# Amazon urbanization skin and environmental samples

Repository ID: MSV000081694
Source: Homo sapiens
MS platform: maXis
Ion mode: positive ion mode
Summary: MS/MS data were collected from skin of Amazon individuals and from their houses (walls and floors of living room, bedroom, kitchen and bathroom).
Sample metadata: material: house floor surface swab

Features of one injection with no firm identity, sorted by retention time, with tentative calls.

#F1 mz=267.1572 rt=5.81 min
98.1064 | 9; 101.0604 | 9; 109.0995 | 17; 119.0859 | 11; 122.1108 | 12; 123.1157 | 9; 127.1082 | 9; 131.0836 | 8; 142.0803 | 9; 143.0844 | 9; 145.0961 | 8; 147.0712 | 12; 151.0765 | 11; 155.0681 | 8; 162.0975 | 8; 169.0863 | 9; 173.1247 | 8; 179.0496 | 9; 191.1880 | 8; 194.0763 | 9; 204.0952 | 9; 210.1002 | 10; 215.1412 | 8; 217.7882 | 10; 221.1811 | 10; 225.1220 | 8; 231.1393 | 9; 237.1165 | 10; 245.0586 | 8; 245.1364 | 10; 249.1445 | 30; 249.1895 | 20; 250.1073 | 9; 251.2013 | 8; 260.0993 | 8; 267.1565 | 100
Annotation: Ion formula probably C13H24NaO4+. This spectrum alone may not be enough to confirm it.

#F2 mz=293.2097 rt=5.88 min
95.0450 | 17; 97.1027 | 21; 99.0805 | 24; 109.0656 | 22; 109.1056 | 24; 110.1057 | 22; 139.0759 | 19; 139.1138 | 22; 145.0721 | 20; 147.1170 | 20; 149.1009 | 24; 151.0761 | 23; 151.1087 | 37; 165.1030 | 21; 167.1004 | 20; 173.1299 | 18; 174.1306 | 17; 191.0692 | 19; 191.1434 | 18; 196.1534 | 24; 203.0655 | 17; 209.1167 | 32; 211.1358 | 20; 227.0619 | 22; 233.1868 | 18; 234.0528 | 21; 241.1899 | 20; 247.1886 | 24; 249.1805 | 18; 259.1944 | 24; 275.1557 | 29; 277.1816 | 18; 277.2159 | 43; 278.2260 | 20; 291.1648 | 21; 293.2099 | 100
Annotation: Ion formula C18H29O3+; adduct and structure open. A better scan would help confirm this. Some main peaks are unassigned, so the spectrum may be mixed.

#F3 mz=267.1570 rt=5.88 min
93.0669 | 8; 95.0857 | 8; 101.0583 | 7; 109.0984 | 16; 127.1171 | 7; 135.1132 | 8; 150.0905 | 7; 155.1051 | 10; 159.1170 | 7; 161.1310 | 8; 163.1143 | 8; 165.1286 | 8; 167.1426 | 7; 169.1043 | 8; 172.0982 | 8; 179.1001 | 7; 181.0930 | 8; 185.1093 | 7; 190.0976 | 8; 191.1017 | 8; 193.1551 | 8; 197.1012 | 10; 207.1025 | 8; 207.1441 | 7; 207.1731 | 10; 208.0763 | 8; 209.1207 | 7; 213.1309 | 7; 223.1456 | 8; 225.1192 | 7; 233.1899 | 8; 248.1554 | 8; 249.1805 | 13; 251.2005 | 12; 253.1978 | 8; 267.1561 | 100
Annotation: Ion formula probably C13H24NaO4+.

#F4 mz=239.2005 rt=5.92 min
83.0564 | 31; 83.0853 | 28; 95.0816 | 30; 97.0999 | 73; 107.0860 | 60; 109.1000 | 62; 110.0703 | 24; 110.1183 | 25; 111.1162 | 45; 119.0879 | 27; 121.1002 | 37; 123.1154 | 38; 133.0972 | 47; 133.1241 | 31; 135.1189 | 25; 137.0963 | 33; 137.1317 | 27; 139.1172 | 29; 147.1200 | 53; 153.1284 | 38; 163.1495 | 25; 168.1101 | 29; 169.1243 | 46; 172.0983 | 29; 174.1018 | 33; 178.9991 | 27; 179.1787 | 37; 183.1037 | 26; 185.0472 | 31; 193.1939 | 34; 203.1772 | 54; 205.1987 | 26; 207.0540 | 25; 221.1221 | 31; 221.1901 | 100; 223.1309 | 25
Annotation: Ion formula C15H27O2+; adduct and structure open.

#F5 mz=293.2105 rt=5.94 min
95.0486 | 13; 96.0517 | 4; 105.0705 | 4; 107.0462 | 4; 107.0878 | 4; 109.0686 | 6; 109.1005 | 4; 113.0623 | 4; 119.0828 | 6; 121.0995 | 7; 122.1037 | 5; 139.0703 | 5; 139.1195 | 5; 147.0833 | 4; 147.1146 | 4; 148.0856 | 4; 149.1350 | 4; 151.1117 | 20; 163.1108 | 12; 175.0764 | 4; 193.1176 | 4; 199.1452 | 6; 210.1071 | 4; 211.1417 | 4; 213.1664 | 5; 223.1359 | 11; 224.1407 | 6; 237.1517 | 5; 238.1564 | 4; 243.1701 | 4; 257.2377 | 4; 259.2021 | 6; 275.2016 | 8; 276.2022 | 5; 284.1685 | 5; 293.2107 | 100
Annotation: Ion formula C18H29O3+; adduct and structure open.

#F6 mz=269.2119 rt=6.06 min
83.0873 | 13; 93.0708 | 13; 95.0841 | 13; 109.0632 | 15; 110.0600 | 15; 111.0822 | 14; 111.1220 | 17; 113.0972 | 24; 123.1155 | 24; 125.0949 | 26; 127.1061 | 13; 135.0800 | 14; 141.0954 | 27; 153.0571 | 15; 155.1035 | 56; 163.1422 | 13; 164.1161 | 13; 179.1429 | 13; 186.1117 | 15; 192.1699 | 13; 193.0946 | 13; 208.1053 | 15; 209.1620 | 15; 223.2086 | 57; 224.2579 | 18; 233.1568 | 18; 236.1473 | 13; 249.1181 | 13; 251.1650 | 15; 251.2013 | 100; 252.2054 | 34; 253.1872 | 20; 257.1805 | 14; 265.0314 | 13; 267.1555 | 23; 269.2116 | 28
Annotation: Ion formula probably C16H29O3+. Some main peaks are unassigned, so the spectrum may be mixed.

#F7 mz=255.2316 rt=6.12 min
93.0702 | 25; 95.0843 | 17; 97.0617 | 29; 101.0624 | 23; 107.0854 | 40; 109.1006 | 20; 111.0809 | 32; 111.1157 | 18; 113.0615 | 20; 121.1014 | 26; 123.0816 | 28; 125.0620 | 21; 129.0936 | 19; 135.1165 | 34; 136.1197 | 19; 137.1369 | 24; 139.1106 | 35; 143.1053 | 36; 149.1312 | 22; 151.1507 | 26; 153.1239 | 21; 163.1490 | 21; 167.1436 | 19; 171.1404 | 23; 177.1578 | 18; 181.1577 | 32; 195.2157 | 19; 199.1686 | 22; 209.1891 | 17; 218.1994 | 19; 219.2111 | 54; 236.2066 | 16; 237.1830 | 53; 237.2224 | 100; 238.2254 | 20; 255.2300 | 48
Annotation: A weak lead: FA 16:1, C16H30O2, [M+H]+.

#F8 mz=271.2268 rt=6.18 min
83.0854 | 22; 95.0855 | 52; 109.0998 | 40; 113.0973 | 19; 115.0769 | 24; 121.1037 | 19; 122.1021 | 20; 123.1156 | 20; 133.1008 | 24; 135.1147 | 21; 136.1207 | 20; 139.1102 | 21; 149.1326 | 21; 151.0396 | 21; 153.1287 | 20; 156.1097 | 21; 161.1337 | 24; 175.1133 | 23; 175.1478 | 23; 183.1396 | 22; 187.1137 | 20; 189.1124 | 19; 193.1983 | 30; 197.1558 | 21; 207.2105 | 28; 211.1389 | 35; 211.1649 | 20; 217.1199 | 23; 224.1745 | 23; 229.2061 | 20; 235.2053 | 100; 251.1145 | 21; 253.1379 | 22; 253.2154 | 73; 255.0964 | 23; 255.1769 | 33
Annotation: Candidate ion formulas, none certain: C16H31O3+ (score 0.79, explains 41%). If C16H31O3+: fragment formulas: 253.2154 C16H29O2+, 235.2053 C16H27O+, 207.2105 C15H27+, 175.1478 C13H19+, 149.1326 C11H17+, 133.1008 C10H13+, 123.1156 C9H15+, 95.0855 C7H11+, 83.0854 C6H11+. Mass differences fit H2O to 253.2154, 2 H2O to 235.2053, CH2O2 + H2O to 207.2105.

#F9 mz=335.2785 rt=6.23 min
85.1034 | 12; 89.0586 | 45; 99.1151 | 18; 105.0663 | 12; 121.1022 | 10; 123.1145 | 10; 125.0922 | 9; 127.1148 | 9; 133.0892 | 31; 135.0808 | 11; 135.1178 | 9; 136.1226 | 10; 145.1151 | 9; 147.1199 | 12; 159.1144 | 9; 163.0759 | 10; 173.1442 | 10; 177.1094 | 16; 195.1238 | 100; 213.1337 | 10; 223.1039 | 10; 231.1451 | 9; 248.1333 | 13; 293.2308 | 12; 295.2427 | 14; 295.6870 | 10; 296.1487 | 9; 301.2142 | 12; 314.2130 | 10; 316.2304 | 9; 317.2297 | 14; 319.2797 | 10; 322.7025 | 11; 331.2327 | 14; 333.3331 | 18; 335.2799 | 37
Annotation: Ion formula probably C18H39O5+. Some main peaks are unassigned, so the spectrum may be mixed.

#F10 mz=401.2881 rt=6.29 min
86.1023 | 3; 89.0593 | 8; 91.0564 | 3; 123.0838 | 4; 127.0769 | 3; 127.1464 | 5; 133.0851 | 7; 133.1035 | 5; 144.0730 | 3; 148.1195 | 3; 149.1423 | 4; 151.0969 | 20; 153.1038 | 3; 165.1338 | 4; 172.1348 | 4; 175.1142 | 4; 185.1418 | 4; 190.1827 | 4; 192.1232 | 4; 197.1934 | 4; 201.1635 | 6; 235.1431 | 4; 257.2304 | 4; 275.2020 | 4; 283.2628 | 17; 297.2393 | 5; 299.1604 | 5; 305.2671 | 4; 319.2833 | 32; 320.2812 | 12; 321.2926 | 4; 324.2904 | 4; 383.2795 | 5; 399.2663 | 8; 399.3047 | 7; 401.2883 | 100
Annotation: Fragments with one fitting formula: 89.0593 C4H9O2+.

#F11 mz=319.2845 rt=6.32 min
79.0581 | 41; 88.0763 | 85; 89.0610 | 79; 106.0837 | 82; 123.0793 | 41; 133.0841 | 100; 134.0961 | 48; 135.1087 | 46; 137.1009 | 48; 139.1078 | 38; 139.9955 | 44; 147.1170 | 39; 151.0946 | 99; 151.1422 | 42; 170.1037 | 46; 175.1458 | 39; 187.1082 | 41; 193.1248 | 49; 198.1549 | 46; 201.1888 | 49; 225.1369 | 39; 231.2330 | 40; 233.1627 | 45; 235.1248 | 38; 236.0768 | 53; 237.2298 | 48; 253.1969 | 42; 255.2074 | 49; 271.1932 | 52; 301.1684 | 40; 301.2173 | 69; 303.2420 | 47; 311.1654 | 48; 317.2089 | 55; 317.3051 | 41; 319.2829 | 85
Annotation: Ion formula probably C18H39O4+. This spectrum alone may not be enough to confirm it. Some main peaks are unassigned, so the spectrum may be mixed.

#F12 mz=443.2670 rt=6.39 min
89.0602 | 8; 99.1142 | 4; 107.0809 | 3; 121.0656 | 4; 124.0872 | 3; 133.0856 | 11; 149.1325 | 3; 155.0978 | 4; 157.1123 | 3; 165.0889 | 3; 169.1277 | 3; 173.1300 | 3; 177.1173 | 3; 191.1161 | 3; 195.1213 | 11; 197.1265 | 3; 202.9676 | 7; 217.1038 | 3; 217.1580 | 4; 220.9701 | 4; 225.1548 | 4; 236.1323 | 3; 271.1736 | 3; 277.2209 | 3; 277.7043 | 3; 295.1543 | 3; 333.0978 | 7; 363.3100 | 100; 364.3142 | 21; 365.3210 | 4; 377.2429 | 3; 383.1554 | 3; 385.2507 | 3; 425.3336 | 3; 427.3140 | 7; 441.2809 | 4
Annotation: Ion formula probably C20H43O8S+. (p = 0.57).
Peak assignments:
- 89.0602 C4H9O2+
- 121.0656 C8H9O+
- 133.0856 C6H13O3+
- 363.3100 C20H43O5+ (loss of SO3)
Ranked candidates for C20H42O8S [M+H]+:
- CCCCCCCCCCCCOCCOCCOCCOCCOS(=O)(=O)O, p=38%
- CCCCCCCCCCOCCOCCOCCOCCCCOS(=O)(=O)O, p=5%
- CCCCCCCCCCOCCOCCOCCOCC(CC)OS(=O)(=O)O, p=3%
- not listed, p=54%

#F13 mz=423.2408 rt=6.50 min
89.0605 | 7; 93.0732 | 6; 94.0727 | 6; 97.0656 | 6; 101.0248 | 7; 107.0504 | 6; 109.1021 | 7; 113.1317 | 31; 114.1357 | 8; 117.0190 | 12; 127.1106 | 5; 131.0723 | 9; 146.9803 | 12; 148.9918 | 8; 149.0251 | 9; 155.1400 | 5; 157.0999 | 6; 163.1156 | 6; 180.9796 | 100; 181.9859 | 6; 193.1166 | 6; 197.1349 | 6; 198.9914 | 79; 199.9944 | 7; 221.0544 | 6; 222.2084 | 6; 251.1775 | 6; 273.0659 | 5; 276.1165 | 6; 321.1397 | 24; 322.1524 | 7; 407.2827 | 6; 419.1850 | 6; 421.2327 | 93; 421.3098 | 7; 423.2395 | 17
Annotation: Tentatively Docusate, CCCCC(CC)COC(=O)CC(C(=O)OCC(CC)CCCC)S(=O)(=O)O (C20H38O7S, [M+H]+). Likely class: Fatty Acyls. (p = 0.56).
Peak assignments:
- 89.0605 C4H9O2+
- 97.0656 C6H9O+
- 109.1021 C8H13+
- 113.1317 C8H17+
- 117.0190 C4H5O4+
- 127.1106 C8H15O+
- 163.1156 C8H19OS+
- 180.9796 C4H5O6S+
- 197.1349 C12H21S+
- 198.9914 C4H7O7S+
Ranked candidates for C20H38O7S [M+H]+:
- Docusate, CCCCC(CC)COC(=O)CC(C(=O)OCC(CC)CCCC)S(=O)(=O)O, p=56%
- 1,4-dioctoxy-1,4-dioxobutane-2-sulfonic acid, CCCCCCCCOC(=O)CC(C(=O)OCCCCCCCC)S(=O)(=O)O, p=8%
- 1,4-di(octan-2-yloxy)-1,4-dioxobutane-2-sulfonic acid, CCCCCCC(C)OC(=O)CC(C(=O)OC(C)CCCCCC)S(=O)(=O)O, p=4%
- not listed, p=32%

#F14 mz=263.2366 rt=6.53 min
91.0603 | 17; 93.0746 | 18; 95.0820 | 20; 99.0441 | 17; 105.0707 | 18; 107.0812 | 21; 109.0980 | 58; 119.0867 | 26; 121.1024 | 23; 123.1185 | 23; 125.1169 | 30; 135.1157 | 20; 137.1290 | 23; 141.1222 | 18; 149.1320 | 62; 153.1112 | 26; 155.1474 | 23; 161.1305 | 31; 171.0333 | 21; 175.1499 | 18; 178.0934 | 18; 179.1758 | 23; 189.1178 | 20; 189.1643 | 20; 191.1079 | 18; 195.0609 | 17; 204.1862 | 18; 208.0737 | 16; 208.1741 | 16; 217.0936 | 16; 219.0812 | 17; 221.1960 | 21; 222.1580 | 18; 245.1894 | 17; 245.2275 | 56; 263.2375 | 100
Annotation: Ion formula C18H31O+; adduct and structure open. Some main peaks are unassigned, so the spectrum may be mixed.

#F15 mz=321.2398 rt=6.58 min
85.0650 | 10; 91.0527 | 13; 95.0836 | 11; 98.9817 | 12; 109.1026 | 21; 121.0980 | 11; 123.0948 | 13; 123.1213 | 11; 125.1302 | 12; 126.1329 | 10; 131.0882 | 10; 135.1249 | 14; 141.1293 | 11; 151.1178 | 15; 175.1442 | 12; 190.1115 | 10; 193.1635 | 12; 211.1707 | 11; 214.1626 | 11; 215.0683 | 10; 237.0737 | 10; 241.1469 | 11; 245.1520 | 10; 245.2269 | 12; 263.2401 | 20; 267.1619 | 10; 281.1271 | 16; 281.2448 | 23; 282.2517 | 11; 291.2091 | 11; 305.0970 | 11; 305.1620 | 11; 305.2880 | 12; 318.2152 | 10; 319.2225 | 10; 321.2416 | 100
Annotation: Ion formula probably C18H34NaO3+.

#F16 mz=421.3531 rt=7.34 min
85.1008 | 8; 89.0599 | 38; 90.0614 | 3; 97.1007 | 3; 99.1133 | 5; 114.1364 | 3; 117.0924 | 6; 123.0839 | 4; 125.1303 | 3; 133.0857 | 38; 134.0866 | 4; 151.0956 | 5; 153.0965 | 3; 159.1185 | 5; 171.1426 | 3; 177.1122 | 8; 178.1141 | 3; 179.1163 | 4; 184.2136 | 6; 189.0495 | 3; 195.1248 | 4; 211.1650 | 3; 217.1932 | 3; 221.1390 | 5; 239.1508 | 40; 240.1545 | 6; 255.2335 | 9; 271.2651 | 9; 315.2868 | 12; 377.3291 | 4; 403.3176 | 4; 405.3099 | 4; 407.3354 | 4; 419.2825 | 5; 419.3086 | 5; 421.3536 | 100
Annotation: Fragments with one fitting formula: 97.1007 C7H13+, 89.0599 C4H9O2+, 85.1008 C6H13+.
